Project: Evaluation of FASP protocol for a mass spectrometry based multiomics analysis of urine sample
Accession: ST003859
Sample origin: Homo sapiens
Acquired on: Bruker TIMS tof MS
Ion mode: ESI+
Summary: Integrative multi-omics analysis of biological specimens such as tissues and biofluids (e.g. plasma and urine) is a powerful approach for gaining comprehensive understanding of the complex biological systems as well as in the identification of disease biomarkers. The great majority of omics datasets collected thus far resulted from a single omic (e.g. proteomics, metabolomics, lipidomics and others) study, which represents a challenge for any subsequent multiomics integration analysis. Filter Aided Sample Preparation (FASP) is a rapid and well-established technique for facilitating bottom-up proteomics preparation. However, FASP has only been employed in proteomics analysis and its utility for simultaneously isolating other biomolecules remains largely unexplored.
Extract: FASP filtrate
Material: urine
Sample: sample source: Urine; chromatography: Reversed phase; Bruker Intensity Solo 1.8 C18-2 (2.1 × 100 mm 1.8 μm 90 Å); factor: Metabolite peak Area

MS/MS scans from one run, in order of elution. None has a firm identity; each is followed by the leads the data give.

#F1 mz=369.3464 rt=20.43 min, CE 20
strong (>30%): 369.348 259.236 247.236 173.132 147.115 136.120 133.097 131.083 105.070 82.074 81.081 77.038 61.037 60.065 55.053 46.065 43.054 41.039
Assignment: The ion is C27H45+. This scan alone may not settle the call. The spectrum may be mixed.

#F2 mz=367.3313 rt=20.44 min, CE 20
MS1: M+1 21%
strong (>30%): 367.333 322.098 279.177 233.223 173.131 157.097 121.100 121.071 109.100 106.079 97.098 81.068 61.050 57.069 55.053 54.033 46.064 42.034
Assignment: Fragments with one fitting formula: 57.069 C4H9+, 55.053 C4H7+, 54.033 C3H4N+, 46.064 C2H8N+, 42.034 C2H4N+. Tentative formulas, best first: C22H43N2O2+ (score 0.32, explains 80%).

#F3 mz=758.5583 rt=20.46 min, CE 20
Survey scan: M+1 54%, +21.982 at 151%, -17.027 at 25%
strong (>30%): 758.562 [precursor] 184.071 [C5H15NO4P+]
medium (5-30%): 756.587 393.213 391.202 390.188 389.191 373.202 150.130 124.997 121.100 [C9H13+]
weak (<5%): 559.406 [C31H60O6P+ (C11H21NO2 lost)] 479.369 [C29H51O5+] 392.207 366.342 229.160 185.076 57.070
Assignment: C42H81NO8P+; most likely C42H80NO8P as [M+H]+. No structure assigned. Class: Glycerophospholipids.
